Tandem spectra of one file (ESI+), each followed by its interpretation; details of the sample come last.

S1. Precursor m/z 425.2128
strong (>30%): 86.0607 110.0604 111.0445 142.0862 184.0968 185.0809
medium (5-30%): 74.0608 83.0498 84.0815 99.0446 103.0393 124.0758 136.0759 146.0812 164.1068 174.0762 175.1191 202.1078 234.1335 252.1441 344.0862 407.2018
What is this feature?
Formula candidates: C17H33N2O10+ (score 0.89, explains 100%). If right, neutral C17H32N2O10, [M+H]+. Under C17H33N2O10+: assigned ions: 407.2018 C17H31N2O9+, 252.1441 C10H22NO6+, 234.1335 C10H20NO5+, 202.1078 C9H16NO4+, 185.0809 C9H13O4+, 184.0968 C9H14NO3+, 174.0762 C7H12NO4+, 164.1068 C10H14NO+, 146.0812 C6H12NO3+, 142.0862 C7H12NO2+, 136.0759 C8H10NO+, 124.0758 C7H10NO+, 111.0445 C6H7O2+, 110.0604 C6H8NO+, 103.0393 C4H7O3+, 99.0446 C5H7O2+, 86.0607 C4H8NO+, 84.0815 C5H10N+, 83.0498 C5H7O+, 74.0608 C3H8NO+. It comes off at 0.5 min.

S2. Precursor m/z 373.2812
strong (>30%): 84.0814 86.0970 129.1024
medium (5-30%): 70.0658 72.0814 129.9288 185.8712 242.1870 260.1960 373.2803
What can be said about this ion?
Tentatively Lys-Ile-Leu, CCC(C)C(NC(=O)C(N)CCCCN)C(=O)NC(CC(C)C)C(=O)O or a related isomer (C18H36N4O4, [M+H]+). It comes off at 2.3 min.
Annotated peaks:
- m/z 70.0658 C4H8N+
- m/z 72.0814 C4H10N+
- m/z 84.0814 C5H10N+
- m/z 86.0970 C5H12N+
- m/z 129.1024 C6H13N2O+
- m/z 242.1870 C12H24N3O2+
- m/z 373.2803 C18H37N4O4+ (precursor)

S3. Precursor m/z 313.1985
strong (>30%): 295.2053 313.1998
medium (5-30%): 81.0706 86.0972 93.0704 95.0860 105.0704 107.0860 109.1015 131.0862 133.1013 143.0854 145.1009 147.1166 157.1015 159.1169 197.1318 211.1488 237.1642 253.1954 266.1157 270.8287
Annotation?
Fragments with one fitting formula: 159.1169 C12H15+, 157.1015 C12H13+, 147.1166 C11H15+, 145.1009 C11H13+, 143.0854 C11H11+, 133.1013 C10H13+, 131.0862 C10H11+, 109.1015 C8H13+, 107.0860 C8H11+, 105.0704 C8H9+, 95.0860 C7H11+, 93.0704 C7H9+, 86.0972 C5H12N+, 81.0706 C6H9+. It comes off at 2.8 min.

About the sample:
Source: Rattus norvegicus
Mass spectrometer: Q Exactive
Treatment: prebiotic diet (GOS and polydextrose)
Material: feces
Time: time point 4
Extract: methanol-water methanol-water (1:1)
Method: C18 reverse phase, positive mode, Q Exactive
Sleep: ad libitum
Strain: Sprague Dawley
Latitude and longitude as deposited: 42.06 N, 87.67 W
Study: ONR Primary - Stool and Plasma
Tags: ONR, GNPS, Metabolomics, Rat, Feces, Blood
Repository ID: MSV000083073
